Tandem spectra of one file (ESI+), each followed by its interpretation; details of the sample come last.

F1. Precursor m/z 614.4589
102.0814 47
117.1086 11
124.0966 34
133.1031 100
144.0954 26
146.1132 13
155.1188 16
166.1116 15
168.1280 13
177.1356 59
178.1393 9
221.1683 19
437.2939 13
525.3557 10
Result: Low-mass fragments fit 155.1188 C8H15N2O+. tR 5.6 min.

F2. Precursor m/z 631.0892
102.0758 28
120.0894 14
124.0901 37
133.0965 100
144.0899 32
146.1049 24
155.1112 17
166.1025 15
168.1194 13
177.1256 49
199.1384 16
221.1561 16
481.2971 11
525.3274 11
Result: Unknown. tR 5.6 min.

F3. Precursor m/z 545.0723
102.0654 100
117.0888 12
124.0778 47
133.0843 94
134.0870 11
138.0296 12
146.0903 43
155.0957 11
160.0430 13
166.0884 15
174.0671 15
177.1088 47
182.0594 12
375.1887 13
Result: Tentative formulas, best first: C24H16F3N4O6S+ (score 0.15, explains 92%). tR 5.8 min.

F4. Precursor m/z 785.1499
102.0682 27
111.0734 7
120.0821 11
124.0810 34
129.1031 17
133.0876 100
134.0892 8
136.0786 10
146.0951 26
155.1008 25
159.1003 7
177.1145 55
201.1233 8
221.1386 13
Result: Low-mass fragments fit 129.1031 C6H13N2O+. tR 5.9 min.

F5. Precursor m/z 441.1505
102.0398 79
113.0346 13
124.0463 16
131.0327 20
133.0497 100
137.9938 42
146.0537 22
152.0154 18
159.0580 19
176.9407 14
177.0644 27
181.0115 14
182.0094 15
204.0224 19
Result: Unassigned. tR 6.3 min.

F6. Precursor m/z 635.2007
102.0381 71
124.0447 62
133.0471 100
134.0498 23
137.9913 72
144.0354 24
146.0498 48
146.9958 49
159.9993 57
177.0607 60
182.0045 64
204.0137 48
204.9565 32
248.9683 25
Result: Not annotated. tR 6.4 min.

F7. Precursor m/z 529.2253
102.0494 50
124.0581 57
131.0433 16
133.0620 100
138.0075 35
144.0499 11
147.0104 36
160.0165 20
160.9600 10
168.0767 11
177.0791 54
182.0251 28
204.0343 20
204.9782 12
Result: No annotation. tR 6.5 min.

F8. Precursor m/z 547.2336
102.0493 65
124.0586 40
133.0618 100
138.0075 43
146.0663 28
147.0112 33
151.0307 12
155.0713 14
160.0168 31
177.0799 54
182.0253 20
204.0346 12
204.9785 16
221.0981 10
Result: Unknown. tR 6.5 min.

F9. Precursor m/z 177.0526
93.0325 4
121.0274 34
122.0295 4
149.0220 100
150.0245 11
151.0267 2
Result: Tentatively Monoethyl phthalate, CCOC(=O)c1ccccc1C(=O)O or a related isomer (C10H10O4, [M+H-H2O]+). (p = 0.59). tR 6.8 min.
Peaks: 121.0274 C7H5O2+; 149.0220 C8H5O3+
Structure candidates for C10H10O4 [M+H-H2O]+, most likely first: Monoethyl phthalate, CCOC(=O)c1ccccc1C(=O)O (34%); not listed (66%)

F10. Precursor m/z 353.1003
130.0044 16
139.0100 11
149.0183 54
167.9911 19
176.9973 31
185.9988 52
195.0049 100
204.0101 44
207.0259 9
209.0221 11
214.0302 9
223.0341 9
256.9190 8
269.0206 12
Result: Tentative formulas, best first: C12H21N2O8S+ (score 0.18, explains 93%). tR 6.8 min.

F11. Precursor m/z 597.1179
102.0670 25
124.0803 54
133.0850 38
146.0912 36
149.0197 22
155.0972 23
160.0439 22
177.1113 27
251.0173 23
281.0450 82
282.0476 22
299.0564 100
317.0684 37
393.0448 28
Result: Reads as siloxane background ion. This scan alone may not settle the call. (p = 0.88). tR 6.8 min.

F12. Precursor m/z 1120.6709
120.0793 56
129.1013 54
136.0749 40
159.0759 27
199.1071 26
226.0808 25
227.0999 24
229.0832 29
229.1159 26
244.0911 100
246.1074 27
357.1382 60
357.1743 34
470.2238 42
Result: Tentatively the lipid LPS 20:1 (C26H50NO9P, [2M+NH4]+). Another ion of the same compound would help confirm this. (p = 0.66). tR 7.0 min.
Peaks: 120.0793 C8H10N+; 129.1013 C6H13N2O+; 136.0749 C8H10NO+; 159.0759 C6H11N2O3+; 226.0808 C9H12N3O4+; 229.1159 C10H17N2O4+; 244.0911 C9H14N3O5+

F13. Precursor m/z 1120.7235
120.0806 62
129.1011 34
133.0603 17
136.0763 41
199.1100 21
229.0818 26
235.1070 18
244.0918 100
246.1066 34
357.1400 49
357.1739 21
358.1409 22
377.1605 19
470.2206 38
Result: Low-mass fragments fit 136.0763 C8H10NO+, 120.0806 C8H10N+. tR 7.0 min.

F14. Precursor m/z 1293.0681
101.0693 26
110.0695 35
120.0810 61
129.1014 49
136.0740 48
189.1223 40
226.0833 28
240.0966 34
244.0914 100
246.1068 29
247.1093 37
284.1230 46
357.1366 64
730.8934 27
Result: Low-mass fragments fit 120.0810 C8H10N+, 101.0693 C4H9N2O+. tR 7.0 min.

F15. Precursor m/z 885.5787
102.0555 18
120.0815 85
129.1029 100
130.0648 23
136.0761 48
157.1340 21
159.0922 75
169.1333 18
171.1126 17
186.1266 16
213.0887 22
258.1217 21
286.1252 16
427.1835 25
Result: Low-mass fragments fit 157.1340 C8H17N2O+, 136.0761 C8H10NO+, 130.0648 C9H8N+, 129.1029 C6H13N2O+, 120.0815 C8H10N+, 102.0555 C4H8NO2+. tR 7.0 min.

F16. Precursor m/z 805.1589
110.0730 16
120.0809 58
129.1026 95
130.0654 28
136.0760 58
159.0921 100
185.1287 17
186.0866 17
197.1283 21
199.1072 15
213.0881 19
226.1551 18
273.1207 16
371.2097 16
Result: Low-mass fragments fit 130.0654 C9H8N+, 120.0809 C8H10N+. tR 7.0 min.

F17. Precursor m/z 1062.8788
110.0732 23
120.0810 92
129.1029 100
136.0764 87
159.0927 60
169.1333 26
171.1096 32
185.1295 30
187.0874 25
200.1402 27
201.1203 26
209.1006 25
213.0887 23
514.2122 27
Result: Low-mass fragments fit 136.0764 C8H10NO+, 129.1029 C6H13N2O+, 120.0810 C8H10N+. tR 7.1 min.

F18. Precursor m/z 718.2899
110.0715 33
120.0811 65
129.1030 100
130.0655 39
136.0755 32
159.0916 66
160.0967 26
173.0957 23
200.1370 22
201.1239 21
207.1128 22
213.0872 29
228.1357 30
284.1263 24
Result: Low-mass fragments fit 130.0655 C9H8N+, 129.1030 C6H13N2O+, 120.0811 C8H10N+. tR 7.1 min.

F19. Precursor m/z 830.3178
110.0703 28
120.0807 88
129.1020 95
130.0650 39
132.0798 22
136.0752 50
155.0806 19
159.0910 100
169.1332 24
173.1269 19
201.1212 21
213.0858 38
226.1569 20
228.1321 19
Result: Low-mass fragments fit 130.0650 C9H8N+, 120.0807 C8H10N+. tR 7.1 min.

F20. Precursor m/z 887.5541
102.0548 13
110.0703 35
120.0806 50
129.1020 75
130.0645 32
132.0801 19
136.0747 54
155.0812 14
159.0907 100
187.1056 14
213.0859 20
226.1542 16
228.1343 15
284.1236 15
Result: Low-mass fragments fit 132.0801 C9H10N+, 130.0645 C9H8N+, 120.0806 C8H10N+, 102.0548 C4H8NO2+. tR 7.1 min.

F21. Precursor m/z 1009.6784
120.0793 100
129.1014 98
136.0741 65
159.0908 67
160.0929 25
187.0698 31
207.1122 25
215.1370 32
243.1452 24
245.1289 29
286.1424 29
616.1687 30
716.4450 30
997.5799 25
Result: No annotation. tR 7.3 min.

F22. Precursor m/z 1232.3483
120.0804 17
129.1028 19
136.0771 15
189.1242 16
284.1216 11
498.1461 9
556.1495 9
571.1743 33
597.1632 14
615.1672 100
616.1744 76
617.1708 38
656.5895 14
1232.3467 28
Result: Low-mass fragments fit 129.1028 C6H13N2O+, 120.0804 C8H10N+. tR 7.3 min.

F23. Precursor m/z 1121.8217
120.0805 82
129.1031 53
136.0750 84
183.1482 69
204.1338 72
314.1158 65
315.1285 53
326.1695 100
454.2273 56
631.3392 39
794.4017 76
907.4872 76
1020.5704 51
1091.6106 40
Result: Low-mass fragments fit 129.1031 C6H13N2O+, 120.0805 C8H10N+. tR 7.3 min.

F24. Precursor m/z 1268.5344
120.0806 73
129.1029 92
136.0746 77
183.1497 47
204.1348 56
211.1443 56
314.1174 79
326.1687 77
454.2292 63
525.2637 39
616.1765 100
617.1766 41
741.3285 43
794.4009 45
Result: Low-mass fragments fit 129.1029 C6H13N2O+, 120.0806 C8H10N+. tR 7.4 min.

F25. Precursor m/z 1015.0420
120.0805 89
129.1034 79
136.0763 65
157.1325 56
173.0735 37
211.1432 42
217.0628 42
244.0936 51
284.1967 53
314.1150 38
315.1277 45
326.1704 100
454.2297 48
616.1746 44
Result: Low-mass fragments fit 136.0763 C8H10NO+, 120.0805 C8H10N+. tR 7.4 min.

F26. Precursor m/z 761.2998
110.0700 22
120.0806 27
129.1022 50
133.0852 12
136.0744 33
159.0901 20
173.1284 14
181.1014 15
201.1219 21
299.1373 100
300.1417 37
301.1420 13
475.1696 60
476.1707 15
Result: Low-mass fragments fit 120.0806 C8H10N+. tR 7.5 min.

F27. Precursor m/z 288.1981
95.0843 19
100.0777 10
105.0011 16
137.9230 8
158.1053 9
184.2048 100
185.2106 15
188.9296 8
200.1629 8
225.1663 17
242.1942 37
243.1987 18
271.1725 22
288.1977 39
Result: Ion formula probably C15H30NO2S+. (p = 0.80). tR 7.7 min.
Peaks: 95.0843 C7H11+; 105.0011 C3H5O2S+; 184.2048 C12H26N+; 200.1629 C11H22NO2+; 225.1663 C14H25S+; 242.1942 C14H28NS+; 271.1725 C15H27O2S+; 288.1977 C15H30NO2S+ (precursor)
Structure candidates for C15H29NO2S [M+H]+, most likely first: 2-undecyl-1,3-thiazolidine-4-carboxylic Acid, CCCCCCCCCCCC1NC(C(=O)O)CS1 (44%); not listed (56%)

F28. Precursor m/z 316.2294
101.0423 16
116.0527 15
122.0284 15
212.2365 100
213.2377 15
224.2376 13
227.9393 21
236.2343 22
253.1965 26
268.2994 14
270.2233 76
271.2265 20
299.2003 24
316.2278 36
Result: Ion formula probably C17H34NO2S+. (p = 0.54). tR 8.6 min.
Peaks: 101.0423 C5H9S+; 116.0527 C5H10NS+; 212.2365 C14H30N+; 224.2376 C15H30N+; 253.1965 C16H29S+; 270.2233 C16H32NS+; 316.2278 C17H34NO2S+ (precursor)
Structure candidates for C17H33NO2S [M+H]+, most likely first: 2-dodecyl-1,3-thiazinane-4-carboxylic acid, CCCCCCCCCCCCC1NC(C(=O)O)CCS1 (5%); 2-tridecyl-1,3-thiazolidine-4-carboxylic acid, CCCCCCCCCCCCCC1NC(C(=O)O)CS1 (5%); not listed (90%)

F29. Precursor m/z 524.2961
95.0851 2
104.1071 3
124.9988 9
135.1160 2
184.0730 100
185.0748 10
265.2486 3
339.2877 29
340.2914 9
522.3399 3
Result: Tentatively the lipid PC 16:1;O (C24H46NO9P, [M+H]+). (p = 0.65). tR 8.8 min.
Peaks: 124.9988 C2H6O4P+; 184.0730 C5H15NO4P+; 339.2877 C21H39O3+

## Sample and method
Species: Homo sapiens
Acquired on: maXis
Preparation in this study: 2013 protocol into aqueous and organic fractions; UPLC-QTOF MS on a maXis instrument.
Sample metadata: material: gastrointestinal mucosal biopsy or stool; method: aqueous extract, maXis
Title: Human dataset
Keywords: Human, Gastrointestinal tract
